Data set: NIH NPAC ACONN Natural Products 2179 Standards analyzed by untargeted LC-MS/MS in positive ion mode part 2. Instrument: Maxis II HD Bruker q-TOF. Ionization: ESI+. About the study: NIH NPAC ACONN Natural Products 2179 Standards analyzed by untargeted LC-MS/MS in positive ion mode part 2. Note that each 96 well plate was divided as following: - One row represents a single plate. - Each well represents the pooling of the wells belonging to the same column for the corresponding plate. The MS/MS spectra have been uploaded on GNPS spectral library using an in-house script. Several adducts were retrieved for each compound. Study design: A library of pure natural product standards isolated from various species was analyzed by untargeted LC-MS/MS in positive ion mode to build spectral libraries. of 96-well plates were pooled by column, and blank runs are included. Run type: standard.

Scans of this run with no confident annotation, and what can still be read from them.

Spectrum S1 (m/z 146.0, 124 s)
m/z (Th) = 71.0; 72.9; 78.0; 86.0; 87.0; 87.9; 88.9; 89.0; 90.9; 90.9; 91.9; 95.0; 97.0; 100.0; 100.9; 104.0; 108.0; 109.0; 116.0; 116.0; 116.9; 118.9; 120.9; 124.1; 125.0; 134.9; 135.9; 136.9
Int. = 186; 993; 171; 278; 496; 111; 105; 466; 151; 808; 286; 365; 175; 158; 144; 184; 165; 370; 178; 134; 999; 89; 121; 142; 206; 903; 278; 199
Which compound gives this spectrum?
Likely inorganic or metal-containing ion. A better scan would help confirm this. Estimated probability 0.71.

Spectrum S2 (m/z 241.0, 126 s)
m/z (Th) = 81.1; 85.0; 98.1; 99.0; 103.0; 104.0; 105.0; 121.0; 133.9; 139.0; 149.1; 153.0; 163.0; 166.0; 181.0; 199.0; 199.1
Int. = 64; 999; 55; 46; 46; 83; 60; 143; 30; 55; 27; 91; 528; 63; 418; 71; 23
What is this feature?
Likely inorganic or metal-containing ion. Estimated probability 0.80.

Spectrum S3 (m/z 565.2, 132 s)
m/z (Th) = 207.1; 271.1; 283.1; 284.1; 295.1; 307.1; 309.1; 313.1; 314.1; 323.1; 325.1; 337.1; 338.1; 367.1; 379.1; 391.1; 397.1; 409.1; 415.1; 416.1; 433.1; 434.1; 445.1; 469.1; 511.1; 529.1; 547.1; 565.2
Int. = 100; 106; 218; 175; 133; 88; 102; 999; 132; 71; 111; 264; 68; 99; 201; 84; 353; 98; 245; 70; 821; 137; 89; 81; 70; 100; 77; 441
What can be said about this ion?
Tentatively O=c1cc(-c2ccc(O)cc2)oc2c(C3OC(CO)C(O)C(O)C3OC3OC(CO)C(O)C3O)c(O)cc(O)c12 or a related isomer (C26H28O14, [M+H]+). Class: Flavonoids. Estimated probability 0.52.
Chance of each structure for C26H28O14 [M+H]+: Isovitexin 2''-O-arabinoside, O=c1cc(-c2ccc(O)cc2)oc2cc(O)c(C3OC(CO)C(O)C(O)C3OC3OCC(O)C(O)C3O)c(O)c12 10% | O=c1cc(-c2ccc(O)cc2)oc2c(C3OC(CO)C(O)C(O)C3OC3OCC(O)C(O)C3O)c(O)cc(O)c12 6% | O=c1cc(-c2ccc(O)cc2)oc2c(C3OC(CO)C(O)C(O)C3OC3OC(CO)C(O)C3O)c(O)cc(O)c12 4% | something else 80%

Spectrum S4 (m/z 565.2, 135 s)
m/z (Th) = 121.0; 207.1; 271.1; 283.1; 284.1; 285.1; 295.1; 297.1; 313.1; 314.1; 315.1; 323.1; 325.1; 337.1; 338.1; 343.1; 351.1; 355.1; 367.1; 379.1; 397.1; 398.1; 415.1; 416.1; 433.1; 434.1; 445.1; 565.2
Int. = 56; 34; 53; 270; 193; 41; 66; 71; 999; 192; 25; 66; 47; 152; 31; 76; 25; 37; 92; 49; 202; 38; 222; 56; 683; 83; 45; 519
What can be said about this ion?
Tentatively O=c1cc(-c2ccc(O)cc2)oc2c(C3OC(CO)C(O)C(O)C3OC3OC(CO)C(O)C3O)c(O)cc(O)c12 or a related isomer (C26H28O14, [M+H]+). Class: Flavonoids. Estimated probability 0.52.
Chance of each structure for C26H28O14 [M+H]+: Isovitexin 2''-O-arabinoside, O=c1cc(-c2ccc(O)cc2)oc2cc(O)c(C3OC(CO)C(O)C(O)C3OC3OCC(O)C(O)C3O)c(O)c12 10% | O=c1cc(-c2ccc(O)cc2)oc2c(C3OC(CO)C(O)C(O)C3OC3OCC(O)C(O)C3O)c(O)cc(O)c12 6% | O=c1cc(-c2ccc(O)cc2)oc2c(C3OC(CO)C(O)C(O)C3OC3OC(CO)C(O)C3O)c(O)cc(O)c12 4% | something else 80%

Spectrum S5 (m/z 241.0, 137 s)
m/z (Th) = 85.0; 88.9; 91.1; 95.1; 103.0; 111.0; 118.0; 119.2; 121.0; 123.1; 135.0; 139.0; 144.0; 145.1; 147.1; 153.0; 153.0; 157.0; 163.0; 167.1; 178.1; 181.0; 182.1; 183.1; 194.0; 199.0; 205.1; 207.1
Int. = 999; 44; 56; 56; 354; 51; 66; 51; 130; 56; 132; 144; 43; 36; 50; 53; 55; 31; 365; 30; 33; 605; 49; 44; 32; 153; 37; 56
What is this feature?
Likely inorganic or metal-containing ion. Estimated probability 0.80.

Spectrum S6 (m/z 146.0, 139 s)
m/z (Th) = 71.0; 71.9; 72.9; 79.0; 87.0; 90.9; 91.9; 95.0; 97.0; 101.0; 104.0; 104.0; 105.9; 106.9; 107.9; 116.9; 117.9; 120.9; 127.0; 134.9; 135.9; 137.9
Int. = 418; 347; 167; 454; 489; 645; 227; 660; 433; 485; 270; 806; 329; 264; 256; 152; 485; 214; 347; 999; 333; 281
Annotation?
Likely inorganic or metal-containing ion. A better scan would help confirm this. Estimated probability 0.78.

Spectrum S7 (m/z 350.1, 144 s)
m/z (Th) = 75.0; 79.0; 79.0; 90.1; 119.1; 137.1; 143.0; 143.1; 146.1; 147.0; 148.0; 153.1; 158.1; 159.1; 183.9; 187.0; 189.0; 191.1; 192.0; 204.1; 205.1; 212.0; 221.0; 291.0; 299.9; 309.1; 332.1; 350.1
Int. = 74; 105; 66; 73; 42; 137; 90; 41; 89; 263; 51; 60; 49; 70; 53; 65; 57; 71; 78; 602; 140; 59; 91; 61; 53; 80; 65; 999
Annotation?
Tentatively N-Coumaroyltyrosine, O=C(C=Cc1ccc(O)cc1)NC(Cc1ccc(O)cc1)C(=O)O or a related isomer (C18H17NO5, [M+Na]+). Another ion of the same compound would help confirm this. Estimated probability 0.51.

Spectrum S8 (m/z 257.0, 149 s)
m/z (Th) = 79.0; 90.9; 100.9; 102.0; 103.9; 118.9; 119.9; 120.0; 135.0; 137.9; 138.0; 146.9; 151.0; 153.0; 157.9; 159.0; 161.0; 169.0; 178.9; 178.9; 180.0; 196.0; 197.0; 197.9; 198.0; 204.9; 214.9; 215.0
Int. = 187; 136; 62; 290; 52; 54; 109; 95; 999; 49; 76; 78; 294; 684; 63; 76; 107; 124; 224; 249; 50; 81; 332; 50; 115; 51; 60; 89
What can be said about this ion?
Likely inorganic or metal-containing ion. Estimated probability 0.80.

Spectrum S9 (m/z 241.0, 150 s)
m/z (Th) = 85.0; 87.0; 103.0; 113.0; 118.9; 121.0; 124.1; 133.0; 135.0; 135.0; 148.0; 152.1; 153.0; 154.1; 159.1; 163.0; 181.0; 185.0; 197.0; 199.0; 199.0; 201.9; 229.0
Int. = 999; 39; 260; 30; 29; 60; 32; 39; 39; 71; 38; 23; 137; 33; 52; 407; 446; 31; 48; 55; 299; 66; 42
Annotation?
Likely inorganic or metal-containing ion. Estimated probability 0.80.

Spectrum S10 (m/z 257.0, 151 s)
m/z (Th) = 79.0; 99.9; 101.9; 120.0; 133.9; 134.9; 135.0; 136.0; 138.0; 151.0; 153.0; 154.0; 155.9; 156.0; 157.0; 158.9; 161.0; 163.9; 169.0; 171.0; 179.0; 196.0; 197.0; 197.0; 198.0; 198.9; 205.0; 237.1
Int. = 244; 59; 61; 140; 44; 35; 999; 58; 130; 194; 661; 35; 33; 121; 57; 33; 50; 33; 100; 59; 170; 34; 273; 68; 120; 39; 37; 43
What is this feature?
Likely inorganic or metal-containing ion. Estimated probability 0.80.

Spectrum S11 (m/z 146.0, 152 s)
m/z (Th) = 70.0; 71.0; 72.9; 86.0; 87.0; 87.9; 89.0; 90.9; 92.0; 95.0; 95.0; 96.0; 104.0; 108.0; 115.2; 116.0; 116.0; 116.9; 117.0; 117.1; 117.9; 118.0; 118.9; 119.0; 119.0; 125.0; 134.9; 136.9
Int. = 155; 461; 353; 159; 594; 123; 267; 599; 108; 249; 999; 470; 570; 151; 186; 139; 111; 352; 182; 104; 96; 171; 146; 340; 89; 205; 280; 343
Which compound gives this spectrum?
Likely inorganic or metal-containing ion. A better scan would help confirm this. Estimated probability 0.78.

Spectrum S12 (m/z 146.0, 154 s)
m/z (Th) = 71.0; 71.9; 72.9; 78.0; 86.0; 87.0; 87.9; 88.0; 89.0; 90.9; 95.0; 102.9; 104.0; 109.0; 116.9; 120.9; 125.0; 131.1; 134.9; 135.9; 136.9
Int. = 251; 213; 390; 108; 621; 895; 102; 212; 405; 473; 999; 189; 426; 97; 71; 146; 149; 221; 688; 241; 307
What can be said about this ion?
Likely inorganic or metal-containing ion. A better scan would help confirm this. Estimated probability 0.75.

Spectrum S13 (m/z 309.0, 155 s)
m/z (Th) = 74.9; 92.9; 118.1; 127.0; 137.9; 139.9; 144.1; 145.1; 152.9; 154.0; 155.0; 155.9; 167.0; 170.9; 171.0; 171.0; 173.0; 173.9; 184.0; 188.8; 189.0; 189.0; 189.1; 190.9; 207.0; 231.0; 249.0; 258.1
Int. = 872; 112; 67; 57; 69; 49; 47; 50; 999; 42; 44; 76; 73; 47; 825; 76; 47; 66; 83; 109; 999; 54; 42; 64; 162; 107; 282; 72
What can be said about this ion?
Likely inorganic or metal-containing ion. Estimated probability 0.80.

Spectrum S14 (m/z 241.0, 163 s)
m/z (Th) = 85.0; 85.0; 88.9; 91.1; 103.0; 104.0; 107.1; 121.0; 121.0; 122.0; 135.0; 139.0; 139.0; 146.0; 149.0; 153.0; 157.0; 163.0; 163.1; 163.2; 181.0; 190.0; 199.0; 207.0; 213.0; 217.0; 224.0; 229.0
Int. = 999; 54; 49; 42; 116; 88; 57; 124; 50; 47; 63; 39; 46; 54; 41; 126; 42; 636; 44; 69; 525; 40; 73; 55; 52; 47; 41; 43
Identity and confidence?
Likely inorganic or metal-containing ion. Estimated probability 0.80.

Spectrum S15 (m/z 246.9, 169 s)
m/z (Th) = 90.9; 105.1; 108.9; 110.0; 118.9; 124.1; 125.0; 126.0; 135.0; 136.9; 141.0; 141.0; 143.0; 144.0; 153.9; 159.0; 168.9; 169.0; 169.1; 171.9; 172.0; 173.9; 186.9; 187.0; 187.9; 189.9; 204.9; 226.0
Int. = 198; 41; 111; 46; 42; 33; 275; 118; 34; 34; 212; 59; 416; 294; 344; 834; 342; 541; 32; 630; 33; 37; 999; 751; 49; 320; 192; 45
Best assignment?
Likely inorganic or metal-containing ion. A better scan would help confirm this. Estimated probability 0.73.

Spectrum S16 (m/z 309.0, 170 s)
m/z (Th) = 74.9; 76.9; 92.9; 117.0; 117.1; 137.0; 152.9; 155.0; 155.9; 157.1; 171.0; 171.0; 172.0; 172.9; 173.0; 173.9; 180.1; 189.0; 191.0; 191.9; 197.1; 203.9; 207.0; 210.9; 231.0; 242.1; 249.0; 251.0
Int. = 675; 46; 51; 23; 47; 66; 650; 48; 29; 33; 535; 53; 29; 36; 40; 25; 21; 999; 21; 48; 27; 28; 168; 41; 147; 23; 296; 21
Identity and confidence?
Likely inorganic or metal-containing ion. Estimated probability 0.80.

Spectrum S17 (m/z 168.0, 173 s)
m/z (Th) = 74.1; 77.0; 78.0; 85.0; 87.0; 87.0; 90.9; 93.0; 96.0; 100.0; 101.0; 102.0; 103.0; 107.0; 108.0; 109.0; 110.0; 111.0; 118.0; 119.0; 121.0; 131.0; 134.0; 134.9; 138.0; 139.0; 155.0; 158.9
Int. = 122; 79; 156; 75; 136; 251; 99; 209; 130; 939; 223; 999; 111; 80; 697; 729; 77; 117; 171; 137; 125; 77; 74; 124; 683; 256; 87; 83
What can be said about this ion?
Likely magnesium adduct ion: MgC5H8N2OS+. Estimated probability 0.67.

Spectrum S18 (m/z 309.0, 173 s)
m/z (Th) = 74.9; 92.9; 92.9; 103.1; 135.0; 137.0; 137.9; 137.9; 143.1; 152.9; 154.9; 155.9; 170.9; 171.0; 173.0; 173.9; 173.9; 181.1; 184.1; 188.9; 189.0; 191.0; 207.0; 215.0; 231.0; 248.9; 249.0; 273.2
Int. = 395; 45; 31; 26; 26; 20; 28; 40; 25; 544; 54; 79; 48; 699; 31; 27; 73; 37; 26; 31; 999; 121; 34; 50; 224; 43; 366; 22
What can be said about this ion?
Likely inorganic or metal-containing ion. Estimated probability 0.80.

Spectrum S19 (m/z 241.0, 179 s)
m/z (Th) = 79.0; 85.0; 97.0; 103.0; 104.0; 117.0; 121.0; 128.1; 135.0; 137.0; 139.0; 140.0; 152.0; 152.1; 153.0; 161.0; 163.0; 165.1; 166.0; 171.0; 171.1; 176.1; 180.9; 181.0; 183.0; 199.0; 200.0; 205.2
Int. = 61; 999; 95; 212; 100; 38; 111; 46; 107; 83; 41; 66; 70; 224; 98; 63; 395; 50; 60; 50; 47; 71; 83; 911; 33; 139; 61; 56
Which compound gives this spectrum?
Likely inorganic or metal-containing ion. Estimated probability 0.80.
